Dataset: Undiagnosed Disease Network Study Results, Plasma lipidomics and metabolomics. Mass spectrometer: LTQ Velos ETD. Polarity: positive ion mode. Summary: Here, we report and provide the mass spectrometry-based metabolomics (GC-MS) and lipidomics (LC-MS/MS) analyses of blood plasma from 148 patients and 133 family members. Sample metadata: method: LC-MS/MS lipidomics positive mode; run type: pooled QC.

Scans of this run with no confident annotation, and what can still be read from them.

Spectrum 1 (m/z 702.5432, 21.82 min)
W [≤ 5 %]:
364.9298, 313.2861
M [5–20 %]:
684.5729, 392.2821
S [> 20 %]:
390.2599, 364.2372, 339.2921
Ion formula probably C39H77NO7P+. This scan alone may not settle the call.
Assigned peaks: 339.2921 C24H37N+•

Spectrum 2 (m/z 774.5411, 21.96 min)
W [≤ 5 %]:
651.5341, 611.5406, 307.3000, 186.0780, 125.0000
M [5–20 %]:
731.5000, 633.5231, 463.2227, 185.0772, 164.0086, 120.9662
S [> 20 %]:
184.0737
Ion formula probably C43H78NNaO7P+. This scan alone may not settle the call.
Assigned peaks: 731.5000 C41H73NaO7P+ loss of C2H5N; 463.2227 C23H37NaO6P+; 307.3000 C21H39O+; 164.0086 C2H8NNaO4P+

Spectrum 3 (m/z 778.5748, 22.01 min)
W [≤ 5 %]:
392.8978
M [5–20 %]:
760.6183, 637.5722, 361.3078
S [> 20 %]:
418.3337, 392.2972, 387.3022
The ion is C45H81NO7P+. This scan alone may not settle the call.

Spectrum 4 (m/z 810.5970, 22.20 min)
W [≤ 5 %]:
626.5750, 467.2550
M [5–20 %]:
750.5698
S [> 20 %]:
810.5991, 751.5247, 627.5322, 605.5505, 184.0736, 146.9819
Ion formula probably C44H86NNaO8P+. This scan alone may not settle the call.
Assigned peaks: 810.5991 C44H86NNaO8P+ (precursor); 751.5247 C41H77NaO8P+ loss of C3H9N; 146.9819 C2H5NaO4P+

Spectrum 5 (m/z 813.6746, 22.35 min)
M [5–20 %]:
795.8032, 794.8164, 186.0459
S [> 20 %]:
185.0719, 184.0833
Ion formula probably C47H92N2O6P+. What was isolated is the M+2 isotope of that ion.

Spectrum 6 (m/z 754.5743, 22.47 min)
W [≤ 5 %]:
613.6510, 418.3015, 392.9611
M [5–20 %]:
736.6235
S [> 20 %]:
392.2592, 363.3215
The ion is C43H81NO7P+. Likely class: Glycerophospholipids. This scan alone may not settle the call.
Assigned peaks: 392.2592 C26H34NO2+

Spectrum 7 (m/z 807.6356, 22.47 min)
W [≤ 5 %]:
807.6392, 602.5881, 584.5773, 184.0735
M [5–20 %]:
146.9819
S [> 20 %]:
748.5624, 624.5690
Tentatively the lipid SM 40:2;O2 (C45H89N2O6P, [M+Na]+).
Assigned peaks: 807.6392 C45H89N2NaO6P+ (precursor); 748.5624 C42H80NNaO6P+ loss of C3H9N; 146.9819 C2H5NaO4P+

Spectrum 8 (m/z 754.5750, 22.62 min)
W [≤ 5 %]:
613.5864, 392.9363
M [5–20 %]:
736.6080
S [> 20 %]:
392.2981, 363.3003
The ion is C43H81NO7P+. This scan alone may not settle the call.

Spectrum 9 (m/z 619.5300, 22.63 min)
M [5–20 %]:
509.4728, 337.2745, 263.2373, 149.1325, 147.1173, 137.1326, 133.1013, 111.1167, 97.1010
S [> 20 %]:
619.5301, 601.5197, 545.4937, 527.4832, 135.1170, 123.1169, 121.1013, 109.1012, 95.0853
C39H71O5+; most likely C39H70O5 as [M+H]+. No structure assigned.
Assigned peaks: 619.5301 C39H71O5+ (precursor); 601.5197 C39H69O4+ loss of H2O; 545.4937 C36H65O3+ loss of C3H6O2; 527.4832 C36H63O2+ loss of C3H8O3; 509.4728 C36H61O+; 337.2745 C21H37O3+; 263.2373 C18H31O+; 149.1325 C11H17+; 147.1173 C11H15+; 137.1326 C10H17+; 135.1170 C10H15+; 133.1013 C10H13+; 123.1169 C9H15+; 121.1013 C9H13+; 111.1167 C8H15+; 109.1012 C8H13+; 97.1010 C7H13+; 95.0853 C7H11+

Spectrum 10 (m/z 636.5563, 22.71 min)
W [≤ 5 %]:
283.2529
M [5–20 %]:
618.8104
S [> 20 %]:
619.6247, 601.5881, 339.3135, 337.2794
Likely inorganic or metal-containing ion.

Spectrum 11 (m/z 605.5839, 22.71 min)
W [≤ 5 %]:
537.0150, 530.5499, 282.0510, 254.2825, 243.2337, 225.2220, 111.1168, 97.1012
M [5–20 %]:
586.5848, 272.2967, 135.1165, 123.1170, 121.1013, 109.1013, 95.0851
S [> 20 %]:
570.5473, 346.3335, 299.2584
Losses from the precursor: H2O + NH3 to 570.5473. Fragments with one fitting formula: 135.1165 C10H15+, 123.1170 C9H15+, 121.1013 C9H13+, 109.1013 C8H13+, 95.0851 C7H11+. No confident formula. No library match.

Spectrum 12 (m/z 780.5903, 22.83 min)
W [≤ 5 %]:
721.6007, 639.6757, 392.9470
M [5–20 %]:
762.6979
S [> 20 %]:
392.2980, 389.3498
The ion is C45H83NO7P+. This scan alone may not settle the call.

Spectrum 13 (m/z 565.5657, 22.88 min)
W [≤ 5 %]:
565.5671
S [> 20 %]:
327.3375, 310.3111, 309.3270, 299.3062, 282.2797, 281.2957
[M+H]+ of C36H72N2O2; probably N-[2-(hexadecanoylamino)ethyl]octadecanamide, CCCCCCCCCCCCCCCCCC(=O)NCCNC(=O)CCCCCCCCCCCCCCC or a near isomer. Likely class: Fatty Acyls.
Candidates for C36H72N2O2 [M+H]+, with the chance of each: 0.73 N-[2-(hexadecanoylamino)ethyl]octadecanamide, CCCCCCCCCCCCCCCCCC(=O)NCCNC(=O)CCCCCCCCCCCCCCC; 0.27 something else
Assigned peaks: 565.5671 C36H73N2O2+ (precursor); 327.3375 C20H43N2O+; 310.3111 C20H40NO+; 309.3270 C20H41N2+; 299.3062 C18H39N2O+; 282.2797 C18H36NO+; 281.2957 C18H37N2+

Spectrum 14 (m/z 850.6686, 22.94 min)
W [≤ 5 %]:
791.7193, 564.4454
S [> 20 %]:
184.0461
Ion formula probably C50H93NO7P+. This scan alone may not settle the call.

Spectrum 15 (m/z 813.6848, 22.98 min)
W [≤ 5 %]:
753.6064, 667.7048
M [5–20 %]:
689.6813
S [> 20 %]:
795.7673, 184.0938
Ion formula probably C47H94N2O6P+. This scan alone may not settle the call.

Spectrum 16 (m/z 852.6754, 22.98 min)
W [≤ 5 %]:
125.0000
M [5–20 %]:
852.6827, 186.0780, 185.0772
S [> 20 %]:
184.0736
Probably PC O-42:5, C50H92NO7P, as [M+H]+. What was isolated is the M+2 isotope of that ion.

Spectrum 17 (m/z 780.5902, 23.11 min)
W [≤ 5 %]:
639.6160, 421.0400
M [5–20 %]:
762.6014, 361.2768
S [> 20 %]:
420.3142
Ion formula probably C45H83NO7P+. Likely class: Glycerophospholipids.
Assigned peaks: 361.2768 C26H35N+•

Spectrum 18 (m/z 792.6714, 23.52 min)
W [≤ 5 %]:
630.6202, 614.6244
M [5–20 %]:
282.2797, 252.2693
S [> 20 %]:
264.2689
Probably HexCer 42:2;O2, C48H91NO8, as [M+H-H2O]+.
Assigned peaks: 614.6244 C42H80NO+; 282.2797 C18H36NO+; 264.2689 C18H34N+; 252.2693 C17H34N+

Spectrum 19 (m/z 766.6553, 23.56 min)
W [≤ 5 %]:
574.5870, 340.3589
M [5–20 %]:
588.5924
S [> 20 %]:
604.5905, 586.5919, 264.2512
C46H88NO7+; most likely C46H89NO8 as [M+H-H2O]+. No structure assigned. This scan alone may not settle the call.
Assigned peaks: 586.5919 C40H76NO+

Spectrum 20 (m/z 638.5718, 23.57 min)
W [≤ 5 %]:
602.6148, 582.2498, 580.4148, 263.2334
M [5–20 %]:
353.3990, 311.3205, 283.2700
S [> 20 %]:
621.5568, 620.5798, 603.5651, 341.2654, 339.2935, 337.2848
Ion formula probably C39H76NO5+. Much of the strong signal is not assigned to this ion.

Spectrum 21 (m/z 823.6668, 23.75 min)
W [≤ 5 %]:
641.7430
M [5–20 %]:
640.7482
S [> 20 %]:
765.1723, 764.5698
The ion is C46H93N2NaO6P+. This scan alone may not settle the call. Much of the strong signal is not assigned to this ion.

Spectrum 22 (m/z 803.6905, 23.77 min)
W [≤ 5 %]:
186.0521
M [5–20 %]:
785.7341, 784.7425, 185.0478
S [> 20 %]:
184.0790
Ion formula probably C46H94N2O6P+. What was isolated is the M+2 isotope of that ion.

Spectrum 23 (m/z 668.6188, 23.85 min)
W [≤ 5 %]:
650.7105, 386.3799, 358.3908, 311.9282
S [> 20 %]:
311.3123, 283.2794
Ion formula probably C41H82NO5+. This scan alone may not settle the call. Much of the strong signal is not assigned to this ion.

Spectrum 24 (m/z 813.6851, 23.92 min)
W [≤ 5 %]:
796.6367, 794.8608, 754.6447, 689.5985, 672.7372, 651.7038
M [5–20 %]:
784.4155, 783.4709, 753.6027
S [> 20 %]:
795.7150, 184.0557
Ion formula probably C47H94N2O6P+. Much of the strong signal is not assigned to this ion.

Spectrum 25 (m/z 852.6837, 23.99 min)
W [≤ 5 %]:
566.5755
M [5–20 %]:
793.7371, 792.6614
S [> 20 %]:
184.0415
The ion is C50H95NO7P+. This scan alone may not settle the call.
